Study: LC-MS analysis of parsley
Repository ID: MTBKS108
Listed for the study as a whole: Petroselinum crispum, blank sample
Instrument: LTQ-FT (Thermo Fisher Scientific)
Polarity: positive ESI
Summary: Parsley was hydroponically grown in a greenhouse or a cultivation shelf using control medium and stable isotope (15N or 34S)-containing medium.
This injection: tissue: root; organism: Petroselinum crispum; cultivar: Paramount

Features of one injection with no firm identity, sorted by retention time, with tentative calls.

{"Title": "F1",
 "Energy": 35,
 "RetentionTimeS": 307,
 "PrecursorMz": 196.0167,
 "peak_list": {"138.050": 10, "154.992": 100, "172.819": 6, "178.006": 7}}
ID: Likely inorganic or metal-containing ion. This scan alone may not settle the call.

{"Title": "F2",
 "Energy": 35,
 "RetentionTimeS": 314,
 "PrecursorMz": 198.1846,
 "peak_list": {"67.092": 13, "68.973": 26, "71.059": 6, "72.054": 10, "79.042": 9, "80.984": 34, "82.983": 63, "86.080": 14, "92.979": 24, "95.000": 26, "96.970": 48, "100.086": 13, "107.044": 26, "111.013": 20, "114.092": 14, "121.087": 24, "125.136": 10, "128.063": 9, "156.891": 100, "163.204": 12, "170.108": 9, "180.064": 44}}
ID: Ion formula probably C12H24NO+. This scan alone may not settle the call. Some main peaks are unassigned, so the spectrum may be mixed.

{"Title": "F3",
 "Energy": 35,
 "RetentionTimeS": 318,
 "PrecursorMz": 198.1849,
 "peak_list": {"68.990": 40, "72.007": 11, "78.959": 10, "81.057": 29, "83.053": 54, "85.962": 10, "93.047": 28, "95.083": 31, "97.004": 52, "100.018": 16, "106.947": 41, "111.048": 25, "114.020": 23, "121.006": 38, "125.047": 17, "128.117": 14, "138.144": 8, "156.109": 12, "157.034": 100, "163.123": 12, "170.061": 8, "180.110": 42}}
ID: Ion formula probably C12H24NO+. Some main peaks are unassigned, so the spectrum may be mixed.

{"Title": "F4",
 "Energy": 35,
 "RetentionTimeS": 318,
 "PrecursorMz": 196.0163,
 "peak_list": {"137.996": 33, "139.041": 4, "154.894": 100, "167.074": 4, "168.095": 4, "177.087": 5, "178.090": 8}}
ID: Likely inorganic or metal-containing ion. This scan alone may not settle the call.

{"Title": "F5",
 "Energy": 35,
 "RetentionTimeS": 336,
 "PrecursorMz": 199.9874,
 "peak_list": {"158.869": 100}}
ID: Likely inorganic or metal-containing ion. This scan alone may not settle the call.

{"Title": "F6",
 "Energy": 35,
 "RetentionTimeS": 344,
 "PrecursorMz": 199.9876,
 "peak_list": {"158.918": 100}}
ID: Likely inorganic or metal-containing ion. This scan alone may not settle the call.

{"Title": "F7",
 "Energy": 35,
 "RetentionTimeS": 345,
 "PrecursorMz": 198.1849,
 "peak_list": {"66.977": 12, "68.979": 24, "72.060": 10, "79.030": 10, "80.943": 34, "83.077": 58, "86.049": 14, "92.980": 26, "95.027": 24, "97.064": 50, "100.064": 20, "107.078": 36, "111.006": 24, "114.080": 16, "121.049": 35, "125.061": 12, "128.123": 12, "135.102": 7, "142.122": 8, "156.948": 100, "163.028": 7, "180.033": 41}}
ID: Ion formula probably C12H24NO+. Some main peaks are unassigned, so the spectrum may be mixed.

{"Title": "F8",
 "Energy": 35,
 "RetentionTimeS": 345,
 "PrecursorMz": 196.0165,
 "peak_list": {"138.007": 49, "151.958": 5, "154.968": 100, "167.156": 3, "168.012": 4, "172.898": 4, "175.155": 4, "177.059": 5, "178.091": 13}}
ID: Likely inorganic or metal-containing ion. This scan alone may not settle the call.

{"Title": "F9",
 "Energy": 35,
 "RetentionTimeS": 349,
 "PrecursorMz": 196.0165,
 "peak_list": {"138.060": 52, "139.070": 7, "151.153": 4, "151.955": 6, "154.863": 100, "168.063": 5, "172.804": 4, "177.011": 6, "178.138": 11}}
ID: Likely inorganic or metal-containing ion. This scan alone may not settle the call.

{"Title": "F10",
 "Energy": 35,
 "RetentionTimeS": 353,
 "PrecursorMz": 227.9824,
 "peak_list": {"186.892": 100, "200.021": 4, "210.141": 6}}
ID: Likely inorganic or metal-containing ion. This scan alone may not settle the call.

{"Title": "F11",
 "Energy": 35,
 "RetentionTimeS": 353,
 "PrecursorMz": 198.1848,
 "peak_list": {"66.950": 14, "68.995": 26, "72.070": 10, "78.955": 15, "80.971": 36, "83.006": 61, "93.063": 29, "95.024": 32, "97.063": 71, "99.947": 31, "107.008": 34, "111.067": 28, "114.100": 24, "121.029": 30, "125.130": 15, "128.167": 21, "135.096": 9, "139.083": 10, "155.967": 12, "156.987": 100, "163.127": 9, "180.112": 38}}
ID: Ion formula probably C12H24NO+. This scan alone may not settle the call. Some main peaks are unassigned, so the spectrum may be mixed.

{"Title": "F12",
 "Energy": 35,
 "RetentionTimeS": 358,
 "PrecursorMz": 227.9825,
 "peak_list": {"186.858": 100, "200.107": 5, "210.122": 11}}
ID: Likely inorganic or metal-containing ion. This scan alone may not settle the call.

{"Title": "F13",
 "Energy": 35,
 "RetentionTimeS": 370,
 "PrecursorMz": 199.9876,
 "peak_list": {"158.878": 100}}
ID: Likely inorganic or metal-containing ion. This scan alone may not settle the call.

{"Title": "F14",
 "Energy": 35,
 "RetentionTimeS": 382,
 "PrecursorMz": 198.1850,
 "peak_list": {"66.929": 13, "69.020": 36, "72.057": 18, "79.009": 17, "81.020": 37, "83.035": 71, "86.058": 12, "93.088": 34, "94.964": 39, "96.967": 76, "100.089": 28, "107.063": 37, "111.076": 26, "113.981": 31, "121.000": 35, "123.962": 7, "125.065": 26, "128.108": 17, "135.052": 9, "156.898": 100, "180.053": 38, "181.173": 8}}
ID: Ion formula probably C12H24NO+. Some main peaks are unassigned, so the spectrum may be mixed.

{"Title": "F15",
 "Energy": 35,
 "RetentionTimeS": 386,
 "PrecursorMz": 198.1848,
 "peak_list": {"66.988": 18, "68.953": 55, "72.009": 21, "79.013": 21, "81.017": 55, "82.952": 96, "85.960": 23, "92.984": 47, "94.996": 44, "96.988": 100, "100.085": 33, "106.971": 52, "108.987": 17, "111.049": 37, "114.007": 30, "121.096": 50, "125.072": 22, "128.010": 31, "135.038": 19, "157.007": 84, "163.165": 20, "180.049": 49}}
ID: Ion formula probably C12H24NO+. Some main peaks are unassigned, so the spectrum may be mixed.

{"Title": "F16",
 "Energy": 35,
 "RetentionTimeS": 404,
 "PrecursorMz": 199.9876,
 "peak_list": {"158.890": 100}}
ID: Likely inorganic or metal-containing ion. This scan alone may not settle the call.

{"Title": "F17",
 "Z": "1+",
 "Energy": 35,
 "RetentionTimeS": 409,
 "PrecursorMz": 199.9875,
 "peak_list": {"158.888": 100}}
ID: Likely inorganic or metal-containing ion.

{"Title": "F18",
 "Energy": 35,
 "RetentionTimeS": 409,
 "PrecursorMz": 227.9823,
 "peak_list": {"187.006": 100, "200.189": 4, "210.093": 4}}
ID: Likely inorganic or metal-containing ion. This scan alone may not settle the call.

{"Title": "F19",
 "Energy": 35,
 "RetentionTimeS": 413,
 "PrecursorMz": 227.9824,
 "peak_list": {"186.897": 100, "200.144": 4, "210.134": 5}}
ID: Likely inorganic or metal-containing ion.

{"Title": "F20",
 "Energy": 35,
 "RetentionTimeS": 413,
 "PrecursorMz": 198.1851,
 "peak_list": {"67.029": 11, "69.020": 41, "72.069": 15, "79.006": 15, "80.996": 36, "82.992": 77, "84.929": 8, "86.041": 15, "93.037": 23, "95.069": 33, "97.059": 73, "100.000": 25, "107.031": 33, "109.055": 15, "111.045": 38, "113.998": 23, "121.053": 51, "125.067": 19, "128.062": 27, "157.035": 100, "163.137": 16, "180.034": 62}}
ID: Ion formula probably C12H24NO+. Some main peaks are unassigned, so the spectrum may be mixed.

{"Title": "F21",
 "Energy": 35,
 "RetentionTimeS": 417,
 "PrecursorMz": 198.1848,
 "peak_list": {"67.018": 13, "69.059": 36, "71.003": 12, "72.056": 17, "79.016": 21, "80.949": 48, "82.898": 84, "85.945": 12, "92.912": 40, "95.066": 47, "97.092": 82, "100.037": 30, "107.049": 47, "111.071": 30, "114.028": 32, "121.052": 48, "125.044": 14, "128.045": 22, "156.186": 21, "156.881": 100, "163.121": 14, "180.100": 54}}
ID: Ion formula probably C12H24NO+. Some main peaks are unassigned, so the spectrum may be mixed.

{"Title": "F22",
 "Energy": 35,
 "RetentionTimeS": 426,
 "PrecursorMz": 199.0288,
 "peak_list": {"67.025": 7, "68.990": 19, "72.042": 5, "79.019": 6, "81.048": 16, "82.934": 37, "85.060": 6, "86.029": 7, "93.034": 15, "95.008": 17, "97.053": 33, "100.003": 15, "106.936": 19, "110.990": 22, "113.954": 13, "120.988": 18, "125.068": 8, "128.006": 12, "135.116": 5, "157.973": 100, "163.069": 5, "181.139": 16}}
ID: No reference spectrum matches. Formula: undetermined. By mass alone: 93.034 C6H5O+.
